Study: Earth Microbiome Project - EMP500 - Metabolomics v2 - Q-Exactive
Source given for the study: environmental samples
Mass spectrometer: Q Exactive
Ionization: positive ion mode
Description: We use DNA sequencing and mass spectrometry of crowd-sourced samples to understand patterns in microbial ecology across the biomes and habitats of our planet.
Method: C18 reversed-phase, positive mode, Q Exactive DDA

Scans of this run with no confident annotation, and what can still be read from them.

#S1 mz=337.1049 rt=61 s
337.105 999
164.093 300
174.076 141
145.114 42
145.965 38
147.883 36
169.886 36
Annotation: Ion formula C18H18NaO5+; adduct and structure open. Another ion of the same compound would help confirm this.

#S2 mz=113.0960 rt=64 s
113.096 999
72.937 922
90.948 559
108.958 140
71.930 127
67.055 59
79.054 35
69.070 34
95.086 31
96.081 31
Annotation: Ion formula probably C7H13O+. Much of the strong signal is not assigned to this ion.

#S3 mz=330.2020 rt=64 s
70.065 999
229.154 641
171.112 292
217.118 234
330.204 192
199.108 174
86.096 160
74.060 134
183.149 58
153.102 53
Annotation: Assigned ions: 229.154 C11H21N2O3+, 70.065 C4H8N+. Likely formula C15H27N3O5 ([M+H]+, ion C15H28N3O5+).
Ranked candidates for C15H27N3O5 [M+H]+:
  Thr-Pro-Ile, CCC(C)C(NC(=O)C1CCCN1C(=O)C(N)C(C)O)C(=O)O: 27%
  Thr-Pro-Leu, CC(C)CC(NC(=O)C1CCCN1C(=O)C(N)C(C)O)C(=O)O: 15%
  other: 58%

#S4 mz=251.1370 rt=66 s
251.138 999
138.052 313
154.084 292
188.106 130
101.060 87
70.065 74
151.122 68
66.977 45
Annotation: Fragments with one fitting formula: 101.060 C5H9O2+, 70.065 C4H8N+.

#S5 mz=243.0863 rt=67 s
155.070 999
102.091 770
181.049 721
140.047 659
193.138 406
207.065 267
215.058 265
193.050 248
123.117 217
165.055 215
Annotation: Losses from the precursor: 2 H2O to 207.065. Fragment formulas: 207.065 C11H11O4+, 193.050 C10H9O4+, 181.049 C9H9O4+, 165.055 C9H9O3+, 155.070 C8H11O3+. [M+H]+ of C11H14O6; a weak lead is 2,3-dihydroxy-1-(4-hydroxy-3,5-dimethoxyphenyl)propan-1-one, COc1cc(C(=O)C(O)CO)cc(OC)c1O or something close to it.
Ranked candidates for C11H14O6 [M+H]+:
  2,3-dihydroxy-1-(4-hydroxy-3,5-dimethoxyphenyl)propan-1-one, COc1cc(C(=O)C(O)CO)cc(OC)c1O: 41%
  methyl 2-hydroxy-2-(4-hydroxy-3,5-dimethoxyphenyl)acetate, COC(=O)C(O)c1cc(OC)c(O)c(OC)c1: 3%
  other: 56%

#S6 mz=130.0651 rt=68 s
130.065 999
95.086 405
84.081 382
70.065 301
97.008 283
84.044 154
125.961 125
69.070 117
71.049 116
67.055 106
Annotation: Ion formula probably C9H8N+. A better scan would help confirm this.

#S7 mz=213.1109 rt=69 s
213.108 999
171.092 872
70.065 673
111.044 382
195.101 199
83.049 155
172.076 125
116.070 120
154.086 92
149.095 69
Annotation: Losses from the precursor: H2O to 195.101. Fragments with one fitting formula: 154.086 C8H12NO2+, 111.044 C6H7O2+, 83.049 C5H7O+, 70.065 C4H8N+.

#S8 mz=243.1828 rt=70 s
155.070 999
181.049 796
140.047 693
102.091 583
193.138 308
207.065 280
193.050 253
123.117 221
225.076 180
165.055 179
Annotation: Fragments with one fitting formula: 123.117 C9H15+, 102.091 C5H12NO+.

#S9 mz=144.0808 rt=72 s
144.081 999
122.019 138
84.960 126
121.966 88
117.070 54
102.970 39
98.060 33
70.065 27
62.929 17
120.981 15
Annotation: Losses from the precursor: HCN to 117.070. Ion formula C10H10N+; adduct and structure open. A better scan would help confirm this.

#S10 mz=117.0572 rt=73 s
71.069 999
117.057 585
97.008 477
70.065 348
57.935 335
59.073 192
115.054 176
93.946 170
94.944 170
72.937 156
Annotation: No annotation.

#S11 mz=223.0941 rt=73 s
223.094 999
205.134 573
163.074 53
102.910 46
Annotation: Ion formula probably C10H16NaO4+. Another ion of the same compound would help confirm this.

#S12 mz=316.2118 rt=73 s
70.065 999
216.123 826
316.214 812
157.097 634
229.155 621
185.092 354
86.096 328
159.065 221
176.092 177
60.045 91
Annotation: Fragments: 216.123 C10H18NO4+, 159.065 C7H11O4+, 86.096 C5H12N+, 70.065 C4H8N+. Likely formula C16H29NO5 ([M+H]+, ion C16H30NO5+).
Ranked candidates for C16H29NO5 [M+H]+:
  COC(=O)CCC(=O)OCCN1C(C)(C)CC(O)CC1(C)C: 38%
  C=C(CC(=O)OC)OOCCN1C(C)(C)CC(O)CC1(C)C: 13%
  CC1(C)CC(O)CC(C)(C)N1CCOC(=O)CCCC(=O)O (in silico): 4%
  other: 45%

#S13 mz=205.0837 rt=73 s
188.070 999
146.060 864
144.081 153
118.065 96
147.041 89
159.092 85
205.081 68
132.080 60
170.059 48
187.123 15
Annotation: Ion formula probably C10H14NaO3+. A better scan would help confirm this. Much of the strong signal is not assigned to this ion.

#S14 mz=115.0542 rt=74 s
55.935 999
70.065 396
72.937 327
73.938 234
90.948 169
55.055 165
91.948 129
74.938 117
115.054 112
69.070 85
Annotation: Reads as inorganic or metal-containing ion.

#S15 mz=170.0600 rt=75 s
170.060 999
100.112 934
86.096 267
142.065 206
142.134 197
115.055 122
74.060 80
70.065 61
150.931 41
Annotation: Losses from the precursor: CO to 142.065. Ion formula probably C11H8NO+.

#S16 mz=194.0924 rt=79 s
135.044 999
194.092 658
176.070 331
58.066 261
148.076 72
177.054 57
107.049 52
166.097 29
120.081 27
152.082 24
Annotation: Ion formula probably C9H12N3O2+.

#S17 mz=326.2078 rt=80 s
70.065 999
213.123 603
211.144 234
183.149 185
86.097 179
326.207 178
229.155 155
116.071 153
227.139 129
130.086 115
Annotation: [M+H]+ of C16H27N3O4; a weak lead is Ile-Pro-Pro, CCC(C)C(N)C(=O)N1CCCC1C(=O)N1CCCC1C(=O)O or something close to it. Likely class: Polypeptides.
Ranked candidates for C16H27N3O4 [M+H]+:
  Ile-Pro-Pro, CCC(C)C(N)C(=O)N1CCCC1C(=O)N1CCCC1C(=O)O: 55%
  Leu-Pro-Pro, CC(C)CC(N)C(=O)N1CCCC1C(=O)N1CCCC1C(=O)O: 13%
  other: 32%

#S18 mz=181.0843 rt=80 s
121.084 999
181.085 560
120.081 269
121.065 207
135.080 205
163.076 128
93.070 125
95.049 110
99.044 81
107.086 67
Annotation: Fragments with one fitting formula: 135.080 C9H11O+, 121.065 C8H9O+, 120.081 C8H10N+, 95.049 C6H7O+, 93.070 C7H9+.

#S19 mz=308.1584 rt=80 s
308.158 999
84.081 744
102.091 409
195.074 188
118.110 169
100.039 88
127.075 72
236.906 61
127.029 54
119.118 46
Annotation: Fragments with one fitting formula: 119.118 C5H15N2O+, 102.091 C5H12NO+, 100.039 C4H6NO2+, 84.081 C5H10N+.

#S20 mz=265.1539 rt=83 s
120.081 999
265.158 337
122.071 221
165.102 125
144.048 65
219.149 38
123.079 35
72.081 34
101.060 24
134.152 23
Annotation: [M+H]+ of C14H20N2O3; probably Phenylalanylvaline, CC(C)C(NC(=O)C(N)Cc1ccccc1)C(=O)O or a near isomer.
Ranked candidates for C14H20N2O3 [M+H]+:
  Phenylalanylvaline, CC(C)C(NC(=O)C(N)Cc1ccccc1)C(=O)O: 86%
  other: 14%

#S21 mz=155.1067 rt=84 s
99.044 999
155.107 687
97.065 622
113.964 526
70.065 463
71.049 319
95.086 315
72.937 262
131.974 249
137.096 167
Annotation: Losses from the precursor: H2O to 137.096, C4H8 to 99.044, C2H4O2 to 95.086. Fragments with one fitting formula: 137.096 C9H13O+, 99.044 C5H7O2+, 97.065 C6H9O+, 95.086 C7H11+, 71.049 C4H7O+.

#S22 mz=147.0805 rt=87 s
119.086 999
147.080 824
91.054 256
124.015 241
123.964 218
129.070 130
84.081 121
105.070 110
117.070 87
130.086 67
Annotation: Losses from the precursor: H2O to 129.070, CO to 119.086, C2H2O to 105.070. Fragments with one fitting formula: 129.070 C10H9+, 119.086 C9H11+, 105.070 C8H9+, 91.054 C7H7+, 84.081 C5H10N+.

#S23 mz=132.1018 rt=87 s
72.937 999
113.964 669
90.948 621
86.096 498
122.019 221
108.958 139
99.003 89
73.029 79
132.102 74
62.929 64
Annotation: Losses from the precursor: CH2O2 to 86.096. Ion formula C6H14NO2+; adduct and structure open. Much of the strong signal is not assigned to this ion.

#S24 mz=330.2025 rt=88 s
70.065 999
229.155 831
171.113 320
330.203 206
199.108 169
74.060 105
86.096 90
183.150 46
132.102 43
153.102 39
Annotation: Likely formula C15H27N3O5 ([M+H]+, ion C15H28N3O5+).
Ranked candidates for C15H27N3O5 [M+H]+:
  Thr-Pro-Ile, CCC(C)C(NC(=O)C1CCCN1C(=O)C(N)C(C)O)C(=O)O: 27%
  Thr-Pro-Leu, CC(C)CC(NC(=O)C1CCCN1C(=O)C(N)C(C)O)C(=O)O: 15%
  other: 58%

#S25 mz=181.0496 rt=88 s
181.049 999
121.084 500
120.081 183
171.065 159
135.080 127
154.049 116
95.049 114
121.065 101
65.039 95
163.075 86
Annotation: Losses from the precursor: C3H2O3 to 95.049. Fragments with one fitting formula: 95.049 C6H7O+, 65.039 C5H5+.

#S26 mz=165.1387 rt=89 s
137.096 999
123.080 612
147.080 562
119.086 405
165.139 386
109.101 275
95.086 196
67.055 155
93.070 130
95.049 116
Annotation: Ion formula probably C10H17N2+. Another ion of the same compound would help confirm this. Much of the strong signal is not assigned to this ion.

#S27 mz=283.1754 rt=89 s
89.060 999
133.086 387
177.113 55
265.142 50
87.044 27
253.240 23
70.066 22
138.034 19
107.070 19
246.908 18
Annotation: Assigned ions: 177.113 C8H17O4+, 133.086 C6H13O3+, 89.060 C4H9O2+. [M+H]+ of C12H26O7, probably Hexaethylene glycol, OCCOCCOCCOCCOCCOCCO. Likely class: Organooxygen compounds.
Ranked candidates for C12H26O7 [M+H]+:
  Hexaethylene glycol, OCCOCCOCCOCCOCCOCCO: 82%
  other: 18%

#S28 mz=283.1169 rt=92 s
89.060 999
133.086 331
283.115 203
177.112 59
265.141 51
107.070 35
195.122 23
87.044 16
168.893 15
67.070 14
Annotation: Fragments with one fitting formula: 133.086 C6H13O3+, 89.060 C4H9O2+. Tentative formulas, best first: C14H19O6+ (83% of fragment height). The first would be C14H18O6 as [M+H]+.

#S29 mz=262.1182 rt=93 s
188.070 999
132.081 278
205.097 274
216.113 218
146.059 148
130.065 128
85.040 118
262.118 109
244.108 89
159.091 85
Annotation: Losses from the precursor: CH2O2 to 216.113. [M+H]+ of C13H15N3O3; a weak lead is Glycyl-tryptophan, NCC(=O)NC(Cc1c[nH]c2ccccc12)C(=O)O or something close to it.
Ranked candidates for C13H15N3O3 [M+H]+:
  Glycyl-tryptophan, NCC(=O)NC(Cc1c[nH]c2ccccc12)C(=O)O: 68%
  other: 32%

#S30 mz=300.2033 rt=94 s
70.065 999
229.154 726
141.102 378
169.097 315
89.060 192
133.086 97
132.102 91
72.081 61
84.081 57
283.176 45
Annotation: Tentative formulas, best first: C13H26N5O3+ (89% of fragment height). The first would be C13H25N5O3 as [M+H]+. Under C13H26N5O3+: peaks explained: 229.154 C11H21N2O3+, 169.097 C8H13N2O2+, 141.102 C7H13N2O+, 70.065 C4H8N+.

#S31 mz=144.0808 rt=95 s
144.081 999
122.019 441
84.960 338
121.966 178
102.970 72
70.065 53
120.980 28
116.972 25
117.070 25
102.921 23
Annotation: Ion formula C10H10N+; adduct and structure open. A better scan would help confirm this.

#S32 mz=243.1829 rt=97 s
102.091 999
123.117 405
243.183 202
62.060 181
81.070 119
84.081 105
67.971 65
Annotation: Fragments with one fitting formula: 123.117 C9H15+, 102.091 C5H12NO+, 84.081 C5H10N+, 81.070 C6H9+, 62.060 C2H8NO+.

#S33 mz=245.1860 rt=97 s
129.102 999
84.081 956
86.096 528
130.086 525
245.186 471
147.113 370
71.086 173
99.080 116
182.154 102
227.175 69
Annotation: Tentatively 6-amino-2-(hexanoylamino)hexanoic acid, CCCCCC(=O)NC(CCCCN)C(=O)O (C12H24N2O3, [M+H]+). Likely class: Carboxylic acids and derivatives.
Ranked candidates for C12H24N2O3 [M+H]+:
  6-amino-2-(hexanoylamino)hexanoic acid, CCCCCC(=O)NC(CCCCN)C(=O)O: 63%
  2-amino-6-(hexanoylamino)hexanoic acid, CCCCCC(=O)NCCCCC(N)C(=O)O: 5%
  other: 32%

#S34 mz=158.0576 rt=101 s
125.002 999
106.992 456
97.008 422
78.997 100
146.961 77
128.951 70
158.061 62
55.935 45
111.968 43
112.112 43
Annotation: Ion formula C8H9NNaO+; adduct and structure open. Another ion of the same compound would help confirm this. Much of the strong signal is not assigned to this ion.
